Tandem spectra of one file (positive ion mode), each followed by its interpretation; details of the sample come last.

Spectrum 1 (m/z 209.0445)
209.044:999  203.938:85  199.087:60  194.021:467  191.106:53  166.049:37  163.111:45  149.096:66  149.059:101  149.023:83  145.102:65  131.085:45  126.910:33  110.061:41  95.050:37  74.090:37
Neutral losses: C2H4O2 to 149.023. Fragment formulas: 149.023 C8H5O3+, 95.050 C6H7O+. Best ion formula, uncertain: C10H9O5+. (p = 0.72). tR 150 s.
Candidates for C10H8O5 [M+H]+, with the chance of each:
  13% 7,8-dihydroxy-4-methoxychromen-2-one, COc1cc(=O)oc2c(O)c(O)ccc12
  4% Pisonin C, COc1c(O)cc2occc(=O)c2c1O
  83% something else

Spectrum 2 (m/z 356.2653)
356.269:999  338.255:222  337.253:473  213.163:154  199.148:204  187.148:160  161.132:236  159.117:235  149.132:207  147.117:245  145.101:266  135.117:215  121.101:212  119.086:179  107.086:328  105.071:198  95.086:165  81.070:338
By mass alone: 161.132 C12H17+, 147.117 C11H15+, 135.117 C10H15+, 107.086 C8H11+, 81.070 C6H9+. tR 378 s.

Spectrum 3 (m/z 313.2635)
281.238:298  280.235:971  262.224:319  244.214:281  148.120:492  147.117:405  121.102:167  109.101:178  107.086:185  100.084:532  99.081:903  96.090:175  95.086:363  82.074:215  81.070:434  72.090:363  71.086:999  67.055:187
By mass alone: 147.117 C11H15+, 109.101 C8H13+, 107.086 C8H11+, 99.081 C6H11O+, 81.070 C6H9+. tR 395 s.

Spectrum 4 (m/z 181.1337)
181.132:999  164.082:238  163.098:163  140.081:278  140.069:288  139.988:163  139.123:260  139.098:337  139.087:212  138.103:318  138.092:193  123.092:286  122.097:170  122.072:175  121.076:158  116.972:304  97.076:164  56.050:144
Neutral losses: C2H2O to 139.123, C3H6 to 139.087. By mass alone: 139.123 C8H15N2+, 139.098 C6H11N4+, 139.087 C7H11N2O+, 138.103 C7H12N3+, 123.092 C7H11N2+. tR 709 s.

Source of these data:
Source: Rattus norvegicus
MS platform: Q Exactive
Preparation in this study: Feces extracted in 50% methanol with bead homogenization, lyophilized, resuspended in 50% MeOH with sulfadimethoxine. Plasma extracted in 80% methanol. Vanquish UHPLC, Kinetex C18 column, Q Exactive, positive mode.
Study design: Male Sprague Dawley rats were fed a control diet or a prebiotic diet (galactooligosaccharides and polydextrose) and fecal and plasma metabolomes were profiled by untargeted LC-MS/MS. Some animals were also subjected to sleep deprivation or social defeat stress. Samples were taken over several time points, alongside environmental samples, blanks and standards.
Run details: method: C18 reverse phase, positive mode, Q Exactive; treatment: prebiotic diet (GOS and polydextrose); latitude and longitude as deposited: 42.06 N, 87.67 W; extract: methanol-water methanol-water (1:1); time: time point 2; strain: Sprague Dawley; material: feces
Study: ONR Primary - Stool and Plasma
